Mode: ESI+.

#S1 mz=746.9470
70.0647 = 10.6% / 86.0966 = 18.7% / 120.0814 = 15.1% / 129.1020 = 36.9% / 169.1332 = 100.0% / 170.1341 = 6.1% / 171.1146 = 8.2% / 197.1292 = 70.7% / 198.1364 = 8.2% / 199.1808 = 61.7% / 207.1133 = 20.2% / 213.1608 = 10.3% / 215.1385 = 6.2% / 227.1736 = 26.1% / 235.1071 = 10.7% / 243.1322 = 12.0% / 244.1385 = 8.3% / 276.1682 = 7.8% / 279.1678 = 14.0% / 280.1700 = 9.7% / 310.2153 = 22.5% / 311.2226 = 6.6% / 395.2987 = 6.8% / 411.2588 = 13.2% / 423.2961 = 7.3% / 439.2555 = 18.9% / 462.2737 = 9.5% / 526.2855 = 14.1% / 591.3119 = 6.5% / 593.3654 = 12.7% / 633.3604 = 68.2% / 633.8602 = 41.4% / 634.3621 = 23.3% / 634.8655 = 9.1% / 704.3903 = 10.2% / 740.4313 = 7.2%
Low-mass fragments fit 169.1332 C9H17N2O+, 129.1020 C6H13N2O+, 86.0966 C5H12N+, 70.0647 C4H8N+. Commonly read as 86.0966 (leucine or isoleucine immonium), though other structures fit. RT = 5.2 min

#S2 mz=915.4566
70.0654 = 5.4% C4H8N+ / 126.0551 = 5.9% C6H8NO2+ / 141.1013 = 12.1% C7H13N2O+ / 168.1200 = 3.7% / 169.0966 = 20.3% C8H13N2O2+ / 195.1126 = 4.5% C10H15N2O2+ / 266.1524 = 13.7% C16H18N4+• / 308.2008 = 4.2% C21H26NO+ / 405.2472 = 4.9% / 440.1817 = 4.4% / 476.2874 = 4.2% / 563.3195 = 4.7% / 584.3057 = 3.8% / 620.3338 = 4.0% / 622.0306 = 4.7% / 651.3386 = 3.8% / 677.3651 = 5.7% / 747.3657 = 36.8% C34H51N8O11+ / 748.3707 = 17.2% / 749.3521 = 5.0% / 844.4200 = 12.4% C39H58N9O12+ / 845.4346 = 7.0% / 897.4411 = 5.6% / 915.4567 = 100.0% C42H63N10O13+ precursor
Tentative composition C42H63N10O13+. Estimated probability 0.66. RT = 3.5 min.
Ranked candidates for C42H62N10O13 [M+H]+: CCC(C)C(NC(=O)C1CCCN1C(=O)C1CCCN1C(=O)C1CCCN1C(=O)C(C)N)C(=O)NC(CO)C(=O)NCC(=O)NCC(=O)NCC(=O)NC(Cc1ccc(O)cc1)C(=O)O (10%); something else (90%)

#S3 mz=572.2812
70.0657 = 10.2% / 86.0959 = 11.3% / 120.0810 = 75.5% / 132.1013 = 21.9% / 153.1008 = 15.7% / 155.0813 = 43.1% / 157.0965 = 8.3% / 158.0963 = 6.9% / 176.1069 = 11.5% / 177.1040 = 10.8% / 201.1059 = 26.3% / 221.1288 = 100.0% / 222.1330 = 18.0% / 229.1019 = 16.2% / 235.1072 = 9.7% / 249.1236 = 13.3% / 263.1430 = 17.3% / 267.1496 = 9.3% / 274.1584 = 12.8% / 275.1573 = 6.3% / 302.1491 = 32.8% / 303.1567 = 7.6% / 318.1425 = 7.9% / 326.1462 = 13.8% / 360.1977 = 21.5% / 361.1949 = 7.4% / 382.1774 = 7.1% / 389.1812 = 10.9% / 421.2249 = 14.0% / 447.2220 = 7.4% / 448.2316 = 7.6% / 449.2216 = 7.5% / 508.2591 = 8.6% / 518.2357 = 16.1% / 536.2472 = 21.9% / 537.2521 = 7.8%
Low-mass fragments fit 158.0963 C11H12N+, 155.0813 C7H11N2O2+, 120.0810 C8H10N+, 86.0959 C5H12N+. Commonly read as 120.0810 (phenylalanine immonium), though other structures fit. RT = 5.1 min

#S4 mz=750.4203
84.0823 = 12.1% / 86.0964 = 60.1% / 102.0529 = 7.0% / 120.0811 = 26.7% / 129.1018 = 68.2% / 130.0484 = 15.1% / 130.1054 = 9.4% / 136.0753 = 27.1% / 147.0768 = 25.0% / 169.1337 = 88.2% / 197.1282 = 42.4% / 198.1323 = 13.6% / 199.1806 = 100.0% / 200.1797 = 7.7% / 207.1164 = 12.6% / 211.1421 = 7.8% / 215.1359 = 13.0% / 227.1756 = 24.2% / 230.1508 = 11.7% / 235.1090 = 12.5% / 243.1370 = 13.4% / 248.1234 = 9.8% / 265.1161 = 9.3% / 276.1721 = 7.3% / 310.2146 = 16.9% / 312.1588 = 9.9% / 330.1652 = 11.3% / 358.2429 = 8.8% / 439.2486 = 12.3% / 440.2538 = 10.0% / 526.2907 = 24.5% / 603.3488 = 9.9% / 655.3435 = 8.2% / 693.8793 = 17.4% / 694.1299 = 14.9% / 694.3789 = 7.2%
Low-mass fragments fit 169.1337 C9H17N2O+, 147.0768 C5H11N2O3+, 136.0753 C8H10NO+, 129.1018 C6H13N2O+, 120.0811 C8H10N+, 86.0964 C5H12N+. Commonly read as 136.0753 (tyrosine immonium), 120.0811 (phenylalanine immonium), 86.0964 (leucine or isoleucine immonium), though other structures fit. RT = 5.7 min

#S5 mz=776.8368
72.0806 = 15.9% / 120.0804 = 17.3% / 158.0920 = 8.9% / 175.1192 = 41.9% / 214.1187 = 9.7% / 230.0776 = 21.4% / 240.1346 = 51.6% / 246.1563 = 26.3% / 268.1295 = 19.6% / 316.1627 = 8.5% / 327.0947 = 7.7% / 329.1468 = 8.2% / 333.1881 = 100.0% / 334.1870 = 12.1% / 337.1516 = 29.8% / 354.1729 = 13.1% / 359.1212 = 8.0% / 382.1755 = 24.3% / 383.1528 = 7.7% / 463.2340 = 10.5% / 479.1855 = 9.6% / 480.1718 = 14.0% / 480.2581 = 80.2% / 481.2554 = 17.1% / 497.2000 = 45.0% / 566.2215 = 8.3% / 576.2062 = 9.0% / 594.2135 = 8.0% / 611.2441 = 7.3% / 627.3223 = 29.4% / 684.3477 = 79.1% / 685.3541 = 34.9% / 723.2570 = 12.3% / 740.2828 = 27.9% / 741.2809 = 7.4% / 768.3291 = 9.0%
Low-mass fragments fit 158.0920 C6H12N3O2+, 120.0804 C8H10N+, 72.0806 C4H10N+. Commonly read as 120.0804 (phenylalanine immonium), though other structures fit. RT = 4.0 min

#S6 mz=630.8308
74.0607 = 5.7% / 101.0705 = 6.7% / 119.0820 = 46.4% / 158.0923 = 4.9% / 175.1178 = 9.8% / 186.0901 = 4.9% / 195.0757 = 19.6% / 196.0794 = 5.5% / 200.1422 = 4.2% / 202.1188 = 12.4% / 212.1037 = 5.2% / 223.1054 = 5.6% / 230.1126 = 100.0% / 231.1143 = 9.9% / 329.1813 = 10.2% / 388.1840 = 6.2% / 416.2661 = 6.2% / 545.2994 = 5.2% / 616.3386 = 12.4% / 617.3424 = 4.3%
Low-mass fragments fit 119.0820 C4H11N2O2+, 101.0705 C4H9N2O+. RT = 3.2 min

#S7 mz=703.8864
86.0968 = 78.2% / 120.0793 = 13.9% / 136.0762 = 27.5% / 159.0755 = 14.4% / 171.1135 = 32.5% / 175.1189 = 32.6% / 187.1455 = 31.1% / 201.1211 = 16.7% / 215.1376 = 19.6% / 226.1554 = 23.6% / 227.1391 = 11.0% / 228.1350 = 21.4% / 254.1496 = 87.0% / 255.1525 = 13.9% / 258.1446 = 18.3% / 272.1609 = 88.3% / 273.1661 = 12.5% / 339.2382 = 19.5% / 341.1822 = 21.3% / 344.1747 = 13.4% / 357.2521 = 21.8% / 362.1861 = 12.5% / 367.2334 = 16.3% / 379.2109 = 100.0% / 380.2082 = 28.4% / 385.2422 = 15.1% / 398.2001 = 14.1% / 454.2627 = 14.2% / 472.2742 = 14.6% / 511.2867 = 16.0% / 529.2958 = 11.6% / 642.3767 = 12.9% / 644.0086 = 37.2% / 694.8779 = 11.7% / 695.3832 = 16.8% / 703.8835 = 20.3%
Low-mass fragments fit 136.0762 C8H10NO+, 86.0968 C5H12N+. Commonly read as 136.0762 (tyrosine immonium), 86.0968 (leucine or isoleucine immonium), though other structures fit. RT = 4.3 min

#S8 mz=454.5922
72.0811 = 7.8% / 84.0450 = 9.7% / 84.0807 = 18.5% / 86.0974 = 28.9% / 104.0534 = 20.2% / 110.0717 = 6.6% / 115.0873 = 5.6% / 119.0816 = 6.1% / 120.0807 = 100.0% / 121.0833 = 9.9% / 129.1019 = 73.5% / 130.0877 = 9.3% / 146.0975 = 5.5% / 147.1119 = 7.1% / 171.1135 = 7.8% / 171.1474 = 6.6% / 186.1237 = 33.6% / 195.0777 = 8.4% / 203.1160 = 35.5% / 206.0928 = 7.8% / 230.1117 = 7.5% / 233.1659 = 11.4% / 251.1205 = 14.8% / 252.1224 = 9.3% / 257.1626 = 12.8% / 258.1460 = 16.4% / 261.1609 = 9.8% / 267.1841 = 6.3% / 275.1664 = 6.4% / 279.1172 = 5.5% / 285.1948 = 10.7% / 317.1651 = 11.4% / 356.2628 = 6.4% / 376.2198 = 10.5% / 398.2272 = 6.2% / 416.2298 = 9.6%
Low-mass fragments fit 129.1019 C6H13N2O+, 120.0807 C8H10N+, 119.0816 C4H11N2O2+, 84.0807 C5H10N+, 72.0811 C4H10N+. Commonly read as 120.0807 (phenylalanine immonium), 84.0807 (lysine or pipecolate immonium), though other structures fit. RT = 3.7 min

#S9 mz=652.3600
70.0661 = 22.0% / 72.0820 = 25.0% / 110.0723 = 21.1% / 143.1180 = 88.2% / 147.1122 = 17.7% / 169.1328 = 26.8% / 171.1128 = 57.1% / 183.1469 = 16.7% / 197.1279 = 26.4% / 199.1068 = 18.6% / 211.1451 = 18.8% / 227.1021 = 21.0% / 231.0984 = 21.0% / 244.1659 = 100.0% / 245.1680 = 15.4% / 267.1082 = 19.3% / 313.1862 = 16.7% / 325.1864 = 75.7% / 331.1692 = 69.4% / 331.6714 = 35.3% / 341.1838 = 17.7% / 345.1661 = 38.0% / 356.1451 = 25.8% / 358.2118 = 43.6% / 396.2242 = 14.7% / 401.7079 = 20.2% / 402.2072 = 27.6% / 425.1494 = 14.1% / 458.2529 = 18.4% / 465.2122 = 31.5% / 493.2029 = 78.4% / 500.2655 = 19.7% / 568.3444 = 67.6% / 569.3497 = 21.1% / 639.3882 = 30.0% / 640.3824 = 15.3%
Low-mass fragments fit 171.1128 C8H15N2O2+, 147.1122 C6H15N2O2+, 143.1180 C7H15N2O+. RT = 4.0 min

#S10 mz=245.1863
84.0456 = 5.5% / 86.0963 = 100.0% C5H12N+ / 87.0989 = 9.0% / 110.0706 = 10.4% / 132.1008 = 12.0% / 175.1248 = 4.2% / 178.1310 = 4.6%
[M+H]+ of C12H24N2O3; probably Leucylleucine, CC(C)CC(N)C(=O)NC(CC(C)C)C(=O)O or a near isomer. Likely class: Carboxylic acids and derivatives. Estimated probability 0.78. RT = 3.2 min.
Ranked candidates for C12H24N2O3 [M+H]+: Leucylleucine, CC(C)CC(N)C(=O)NC(CC(C)C)C(=O)O (22%); H-Leu-Ile-OH, CCC(C)C(NC(=O)C(N)CC(C)C)C(=O)O (11%); H-Ile-Leu-OH, CCC(C)C(N)C(=O)NC(CC(C)C)C(=O)O (6%); Isoleucylisoleucine, CCC(C)C(N)C(=O)NC(C(=O)O)C(C)CC (3%); something else (58%)

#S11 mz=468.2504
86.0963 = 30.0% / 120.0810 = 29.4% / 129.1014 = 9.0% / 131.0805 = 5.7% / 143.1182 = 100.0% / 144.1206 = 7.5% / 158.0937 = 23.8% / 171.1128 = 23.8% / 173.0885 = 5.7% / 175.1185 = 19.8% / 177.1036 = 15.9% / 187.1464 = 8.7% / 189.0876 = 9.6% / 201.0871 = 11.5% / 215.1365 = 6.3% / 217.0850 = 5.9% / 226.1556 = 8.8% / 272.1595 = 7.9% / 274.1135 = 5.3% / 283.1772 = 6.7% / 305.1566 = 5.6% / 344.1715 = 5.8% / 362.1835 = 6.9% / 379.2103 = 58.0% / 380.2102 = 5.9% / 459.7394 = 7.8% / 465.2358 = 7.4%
Low-mass fragments fit 171.1128 C8H15N2O2+, 143.1182 C7H15N2O+, 120.0810 C8H10N+, 86.0963 C5H12N+. Commonly read as 120.0810 (phenylalanine immonium), 86.0963 (leucine or isoleucine immonium), though other structures fit. RT = 3.8 min

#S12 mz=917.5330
169.1348 = 28.3% / 197.1283 = 64.3% C10H17N2O2+ / 198.1306 = 10.3% / 199.1820 = 5.2% / 227.1764 = 16.0% / 243.1351 = 13.9% C12H15N6+ / 253.1180 = 13.9% C12H17N2O4+ / 282.2198 = 5.1% / 310.2120 = 48.2% C16H28N3O3+ / 311.2189 = 10.1% C14H27N6O2+ / 324.2281 = 22.7% C17H30N3O3+ / 325.2328 = 4.7% / 330.1648 = 6.3% C14H24N3O6+ / 356.2175 = 5.6% C17H30N3O5+ / 395.3005 = 9.9% / 411.2585 = 10.7% / 423.2968 = 42.4% / 424.3036 = 9.1% C20H38N7O3+ / 439.2552 = 55.8% / 440.2584 = 10.1% / 495.2452 = 10.6% / 508.3882 = 7.7% / 526.2872 = 21.5% / 527.2865 = 9.1% / 536.3810 = 27.5% C28H50N5O5+ / 537.3833 = 9.5% / 552.3390 = 13.3% / 639.3744 = 5.4% / 665.4201 = 24.4% / 666.4216 = 15.6% / 691.3659 = 100.0% / 692.3707 = 39.4% / 693.3762 = 7.7% / 734.4505 = 5.9% / 752.4543 = 12.3% C36H62N7O10+ / 917.5350 = 55.5% C45H73N8O12+ precursor
Tentative composition C45H73N8O12+. Estimated probability 0.69. RT = 4.9 min

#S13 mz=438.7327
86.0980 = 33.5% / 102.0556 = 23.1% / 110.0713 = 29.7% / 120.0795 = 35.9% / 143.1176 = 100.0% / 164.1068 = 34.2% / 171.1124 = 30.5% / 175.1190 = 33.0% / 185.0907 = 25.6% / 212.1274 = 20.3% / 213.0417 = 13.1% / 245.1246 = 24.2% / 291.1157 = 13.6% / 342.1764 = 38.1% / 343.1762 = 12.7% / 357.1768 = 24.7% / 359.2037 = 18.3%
Low-mass fragments fit 171.1124 C8H15N2O2+, 164.1068 C10H14NO+, 143.1176 C7H15N2O+, 110.0713 C5H8N3+. Commonly read as 110.0713 (histidine immonium), though other structures fit. RT = 3.5 min

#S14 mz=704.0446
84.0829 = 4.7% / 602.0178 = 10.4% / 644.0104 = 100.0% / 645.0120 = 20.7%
Candidate ion formulas, none certain: C19H22ClF3N3O20+, score 0.89. Top candidate: [M+H]+ of C19H21ClF3N3O20. RT = 1.9 min

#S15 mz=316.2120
81.0712 = 17.5% / 84.0795 = 14.1% / 102.0911 = 100.0% C5H12NO+ / 103.0937 = 4.3% / 110.0711 = 16.4% / 115.0387 = 13.4% C5H7O3+ / 123.1172 = 46.6% C9H15+ / 125.1213 = 5.8% / 128.1081 = 5.9% / 131.0040 = 4.0% / 173.1305 = 4.2% / 175.1202 = 4.1% / 183.1155 = 4.1% / 316.2130 = 15.4% C16H30NO5+ precursor
Likely formula C16H29NO5 ([M+H]+, ion C16H30NO5+). This scan alone may not settle the call. Estimated probability 0.70. RT = 3.0 min.
Ranked candidates for C16H29NO5 [M+H]+: COC(=O)CCC(=O)OCCN1C(C)(C)CC(O)CC1(C)C (24%); something else (76%)

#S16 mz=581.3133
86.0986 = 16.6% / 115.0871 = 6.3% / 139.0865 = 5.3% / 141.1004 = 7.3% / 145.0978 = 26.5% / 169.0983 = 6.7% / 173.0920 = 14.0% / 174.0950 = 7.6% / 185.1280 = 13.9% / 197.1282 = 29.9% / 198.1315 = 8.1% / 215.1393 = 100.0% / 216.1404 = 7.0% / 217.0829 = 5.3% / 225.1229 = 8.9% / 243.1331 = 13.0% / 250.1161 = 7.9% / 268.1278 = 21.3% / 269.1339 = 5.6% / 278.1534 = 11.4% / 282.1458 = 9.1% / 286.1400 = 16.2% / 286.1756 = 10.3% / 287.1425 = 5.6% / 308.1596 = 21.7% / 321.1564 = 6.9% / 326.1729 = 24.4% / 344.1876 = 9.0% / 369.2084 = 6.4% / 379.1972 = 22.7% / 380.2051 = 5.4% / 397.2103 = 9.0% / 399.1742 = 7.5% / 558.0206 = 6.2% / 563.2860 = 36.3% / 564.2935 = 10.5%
Low-mass fragments fit 173.0920 C7H13N2O3+, 139.0865 C7H11N2O+. RT = 3.7 min

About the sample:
Sample origin: Homo sapiens
Mass spectrometer: maXis
Clinical group: HIV-, Current MDD
Material: blood plasma
Title: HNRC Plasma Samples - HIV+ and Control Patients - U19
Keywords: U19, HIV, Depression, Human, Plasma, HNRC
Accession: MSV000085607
